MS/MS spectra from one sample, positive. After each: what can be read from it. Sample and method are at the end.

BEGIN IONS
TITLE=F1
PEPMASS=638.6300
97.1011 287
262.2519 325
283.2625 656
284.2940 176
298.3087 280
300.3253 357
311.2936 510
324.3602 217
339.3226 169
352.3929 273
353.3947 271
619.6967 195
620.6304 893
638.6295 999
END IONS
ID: By mass alone: 97.1011 C7H13+. No confident formula. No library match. Retention time: 3921 s.

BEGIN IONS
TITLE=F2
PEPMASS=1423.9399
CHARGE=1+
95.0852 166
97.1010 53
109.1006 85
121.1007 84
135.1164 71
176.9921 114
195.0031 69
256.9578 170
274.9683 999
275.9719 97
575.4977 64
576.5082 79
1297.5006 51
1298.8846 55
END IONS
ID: By mass alone: 135.1164 C10H15+, 121.1007 C9H13+, 109.1006 C8H13+, 97.1010 C7H13+, 95.0852 C7H11+. No confident formula. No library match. Retention time: 3924 s.

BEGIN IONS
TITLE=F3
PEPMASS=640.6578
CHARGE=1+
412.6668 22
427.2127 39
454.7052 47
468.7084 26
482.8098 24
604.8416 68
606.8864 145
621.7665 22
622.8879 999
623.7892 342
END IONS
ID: Likely inorganic or metal-containing ion. Retention time: 3929 s.

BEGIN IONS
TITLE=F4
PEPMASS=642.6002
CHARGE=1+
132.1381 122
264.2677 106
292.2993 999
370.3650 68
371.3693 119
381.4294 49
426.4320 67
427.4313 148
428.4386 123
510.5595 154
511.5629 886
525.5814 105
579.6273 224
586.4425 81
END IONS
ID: Likely the lipid Cer 39:0;O4 (C39H79NO5, [M+H]+). Retention time: 3934 s.

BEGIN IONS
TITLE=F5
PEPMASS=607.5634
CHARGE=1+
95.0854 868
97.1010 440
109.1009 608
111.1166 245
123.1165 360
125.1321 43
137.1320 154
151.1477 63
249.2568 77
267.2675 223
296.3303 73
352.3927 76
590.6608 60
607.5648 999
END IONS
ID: The ion is C39H75O4+. Retention time: 3935 s.
Peak formulas, by exact mass: 95.0854: C7H11+; 97.1010: C7H13+; 109.1009: C8H13+; 111.1166: C8H15+; 123.1165: C9H15+; 125.1321: C9H17+; 137.1320: C10H17+; 151.1477: C11H19+; 249.2568: C18H33+; 267.2675: C18H35O+; 607.5648: precursor

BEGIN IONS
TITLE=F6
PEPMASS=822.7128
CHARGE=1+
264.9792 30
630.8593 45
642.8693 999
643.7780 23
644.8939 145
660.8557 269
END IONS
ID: The ion is C50H96NO7+. A better scan would help confirm this. Some main peaks are unassigned, so the spectrum may be mixed. Retention time: 3942 s.

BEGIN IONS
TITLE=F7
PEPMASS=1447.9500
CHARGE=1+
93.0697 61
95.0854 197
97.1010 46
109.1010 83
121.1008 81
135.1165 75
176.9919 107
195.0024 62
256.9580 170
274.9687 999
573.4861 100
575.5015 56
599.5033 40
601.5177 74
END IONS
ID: Tentative composition C79H142NaO17P2+. Retention time: 3944 s.
Peak formulas, by exact mass: 93.0697: C7H9+; 95.0854: C7H11+; 97.1010: C7H13+; 109.1010: C8H13+; 121.1008: C9H13+; 135.1165: C10H15+; 176.9919: C3H7NaO5P+; 195.0024: C3H9NaO6P+; 256.9580: C3H8NaO8P2+; 274.9687: C3H10NaO9P2+

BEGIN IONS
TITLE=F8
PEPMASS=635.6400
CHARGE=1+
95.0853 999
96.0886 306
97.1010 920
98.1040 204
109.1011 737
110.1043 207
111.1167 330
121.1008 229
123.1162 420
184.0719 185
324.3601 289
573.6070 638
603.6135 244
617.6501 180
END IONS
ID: Neutral losses: CH4O to 603.6135. By mass alone: 123.1162 C9H15+, 121.1008 C9H13+, 111.1167 C8H15+, 109.1011 C8H13+, 97.1010 C7H13+, 95.0853 C7H11+. Formula candidates: C41H83N2O2+ (score 0.12, explains 53%). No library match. Retention time: 3945 s.

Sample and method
Organism or sample type: Homo sapiens
Instrument: LTQ Orbitrap Velos
Method: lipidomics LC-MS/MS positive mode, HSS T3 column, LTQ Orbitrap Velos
Material: primary human airway epithelial cells
Treatment: icMERS-CoV infection
Time: 36 h
Data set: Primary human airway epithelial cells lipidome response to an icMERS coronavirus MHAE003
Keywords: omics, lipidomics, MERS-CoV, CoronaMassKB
